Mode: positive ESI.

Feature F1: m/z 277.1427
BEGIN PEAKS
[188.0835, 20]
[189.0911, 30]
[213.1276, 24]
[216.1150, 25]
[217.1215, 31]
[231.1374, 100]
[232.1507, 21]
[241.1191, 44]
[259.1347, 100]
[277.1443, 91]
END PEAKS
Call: Best ion formula, uncertain: C16H21O4+. Elutes at 4.7 min.

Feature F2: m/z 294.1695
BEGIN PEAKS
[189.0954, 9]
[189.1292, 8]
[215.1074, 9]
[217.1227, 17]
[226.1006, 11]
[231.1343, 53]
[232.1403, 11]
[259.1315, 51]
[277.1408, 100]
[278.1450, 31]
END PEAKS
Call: Best ion formula, uncertain: C16H24NO4+. Elutes at 4.7 min.

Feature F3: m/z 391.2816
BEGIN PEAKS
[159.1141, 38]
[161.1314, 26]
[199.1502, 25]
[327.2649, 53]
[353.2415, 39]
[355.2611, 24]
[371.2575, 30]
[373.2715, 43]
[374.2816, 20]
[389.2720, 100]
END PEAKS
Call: Best ion formula, uncertain: C22H40NaO4+. Elutes at 4.8 min.

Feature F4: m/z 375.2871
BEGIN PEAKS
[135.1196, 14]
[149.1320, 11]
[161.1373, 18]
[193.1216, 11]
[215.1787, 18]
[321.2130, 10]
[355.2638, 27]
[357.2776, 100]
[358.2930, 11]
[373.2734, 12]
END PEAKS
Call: Best ion formula, uncertain: C24H39O3+. Likely class: Steroids and steroid derivatives. Estimated probability 0.68. Elutes at 4.8 min.
Assigned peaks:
m/z 149.1320 C11H17+
m/z 193.1216 C12H17O2+
m/z 215.1787 C16H23+
m/z 357.2776 C24H37O2+ loss of H2O

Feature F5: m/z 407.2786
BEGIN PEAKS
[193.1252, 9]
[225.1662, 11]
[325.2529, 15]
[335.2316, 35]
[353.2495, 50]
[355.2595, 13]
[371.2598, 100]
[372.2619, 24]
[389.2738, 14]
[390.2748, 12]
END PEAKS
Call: Ion C24H39O5+, likely [M+H]+ of C24H38O5; structure open. Likely class: Steroids and steroid derivatives. Estimated probability 0.72. Elutes at 4.8 min.
Assigned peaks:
m/z 325.2529 C23H33O+ loss of CH6O4
m/z 353.2495 C24H33O2+ loss of 3 H2O
m/z 371.2598 C24H35O3+ loss of 2 H2O
m/z 390.2748 C24H38O4+•

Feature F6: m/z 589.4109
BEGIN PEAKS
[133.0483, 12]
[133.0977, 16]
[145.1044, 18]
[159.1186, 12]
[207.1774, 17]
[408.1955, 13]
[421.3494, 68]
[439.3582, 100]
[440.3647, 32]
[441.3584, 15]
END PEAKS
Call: The ion is C35H57O7+. Elutes at 4.8 min.

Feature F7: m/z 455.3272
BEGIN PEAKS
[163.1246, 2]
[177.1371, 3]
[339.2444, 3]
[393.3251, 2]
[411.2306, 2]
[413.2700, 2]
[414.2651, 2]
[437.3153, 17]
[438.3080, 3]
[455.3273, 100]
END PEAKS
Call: Best ion formula, uncertain: C28H43N2O3+. Estimated probability 0.61. Elutes at 4.9 min.
Assigned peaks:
m/z 339.2444 C22H31N2O+
m/z 393.3251 C27H41N2+ loss of CH2O3
m/z 437.3153 C28H41N2O2+ loss of H2O
m/z 455.3273 precursor

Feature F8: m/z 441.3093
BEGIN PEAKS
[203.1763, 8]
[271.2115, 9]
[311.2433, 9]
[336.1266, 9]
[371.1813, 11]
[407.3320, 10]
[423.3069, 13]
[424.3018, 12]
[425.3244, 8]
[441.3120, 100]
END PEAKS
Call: Best ion formula, uncertain: C27H41N2O3+. A better scan would help confirm this. Elutes at 4.9 min.

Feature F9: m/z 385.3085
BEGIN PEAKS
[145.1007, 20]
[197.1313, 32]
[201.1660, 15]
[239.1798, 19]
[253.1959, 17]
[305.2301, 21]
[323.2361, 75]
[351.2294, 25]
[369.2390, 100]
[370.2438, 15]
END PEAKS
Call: Small ions: 145.1007 C11H13+. Elutes at 4.9 min.

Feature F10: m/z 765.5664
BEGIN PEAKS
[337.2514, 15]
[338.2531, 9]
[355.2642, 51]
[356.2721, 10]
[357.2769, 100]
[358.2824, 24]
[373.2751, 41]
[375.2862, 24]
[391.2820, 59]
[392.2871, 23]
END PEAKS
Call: Best ion formula, uncertain: C48H77O7+. This ion alone may not settle the call. Estimated probability 0.76. Elutes at 5.0 min.
Assigned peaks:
m/z 337.2514 C24H33O+
m/z 355.2642 C24H35O2+
m/z 356.2721 C24H36O2+•
m/z 357.2769 C24H37O2+
m/z 373.2751 C24H37O3+
m/z 391.2820 C24H39O4+

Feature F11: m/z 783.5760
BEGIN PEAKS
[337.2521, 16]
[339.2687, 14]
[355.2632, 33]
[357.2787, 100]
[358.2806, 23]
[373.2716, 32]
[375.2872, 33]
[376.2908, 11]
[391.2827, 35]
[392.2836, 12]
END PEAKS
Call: Tentatively CC(CCC(=O)O)C1CCC2C3C(O)CC4CC(OC(=O)CCC(C)C5CCC6C7C(O)CC8CC(O)CCC8(C)C7CC(O)C56C)CCC4(C)C3CCC12C or a related isomer (C48H78O8, [M+H]+). Estimated probability 0.51. Elutes at 5.0 min.
Assigned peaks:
m/z 337.2521 C24H33O+
m/z 339.2687 C24H35O+
m/z 355.2632 C24H35O2+
m/z 357.2787 C24H37O2+
m/z 373.2716 C24H37O3+
m/z 375.2872 C24H39O3+
m/z 391.2827 C24H39O4+
Possible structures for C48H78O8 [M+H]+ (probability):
CC(CCC(=O)O)C1CCC2C3C(O)CC4CC(OC(=O)CCC(C)C5CCC6C7C(O)CC8CC(O)CCC8(C)C7CC(O)C56C)CCC4(C)C3CCC12C (38%)
CC(CCC(=O)OC1CCC2(C)C(C1)CC(O)C1C2CC(O)C2(C)C(C(C)CCC(=O)O)CCC12)C1CCC2C3CCC4CC(O)CCC4(C)C3CC(O)C12C (10%)
CC(CCC(=O)OC1CCC2(C)C(C1)CC(O)C1C2CC(O)C2(C)C(C(C)CCC(=O)O)CCC12)C1CCC2C3C(O)CC4CC(O)CCC4(C)C3CCC12C (7%)
not listed (45%)

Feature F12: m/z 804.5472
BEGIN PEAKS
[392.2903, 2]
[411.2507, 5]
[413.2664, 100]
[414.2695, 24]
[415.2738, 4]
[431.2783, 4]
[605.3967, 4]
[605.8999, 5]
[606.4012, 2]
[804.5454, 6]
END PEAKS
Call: The ion is C48H76NaO8+. What was isolated is the M+1 isotope of that ion. Estimated probability 0.95. Elutes at 5.1 min.

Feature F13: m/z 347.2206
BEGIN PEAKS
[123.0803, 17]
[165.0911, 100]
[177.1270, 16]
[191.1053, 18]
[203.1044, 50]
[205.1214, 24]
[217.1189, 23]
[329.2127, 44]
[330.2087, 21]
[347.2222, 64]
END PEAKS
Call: Ion C21H31O4+, likely [M+H]+ of C21H30O4; structure open. Estimated probability 0.78. Elutes at 5.1 min.
Assigned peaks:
m/z 123.0803 C8H11O+
m/z 165.0911 C10H13O2+
m/z 177.1270 C12H17O+
m/z 205.1214 C13H17O2+
m/z 329.2127 C21H29O3+ loss of H2O
m/z 347.2222 precursor
Possible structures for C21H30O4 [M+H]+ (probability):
CCOC(=O)C(C)=CCCC1(C)CCc2c(C)c(O)c(C)c(C)c2O1 (15%)
7'-carboxy-alpha-tocotrienol, CC(=CCCC1(C)CCc2c(C)c(O)c(C)c(C)c2O1)CCC(=O)O (14%)
not listed (71%)

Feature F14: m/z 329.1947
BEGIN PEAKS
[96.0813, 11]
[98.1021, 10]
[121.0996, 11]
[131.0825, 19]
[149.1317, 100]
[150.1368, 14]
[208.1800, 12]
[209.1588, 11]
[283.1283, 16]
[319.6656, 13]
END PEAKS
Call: The ion is C17H29O6+. A better scan would help confirm this. Elutes at 5.2 min.

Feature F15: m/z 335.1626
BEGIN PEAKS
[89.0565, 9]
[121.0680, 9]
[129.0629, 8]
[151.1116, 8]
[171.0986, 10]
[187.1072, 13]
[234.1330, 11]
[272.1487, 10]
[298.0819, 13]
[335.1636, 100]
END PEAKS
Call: Best ion formula, uncertain: C20H24NaO3+. This ion alone may not settle the call. Elutes at 5.3 min.

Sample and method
Species: Homo sapiens
Instrument: maXis impact HD
This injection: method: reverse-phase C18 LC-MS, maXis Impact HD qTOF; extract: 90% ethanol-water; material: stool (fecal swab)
Project: American Gut Phase 1 - Metabolomics
Tags: human, stool, fecal, metabolome
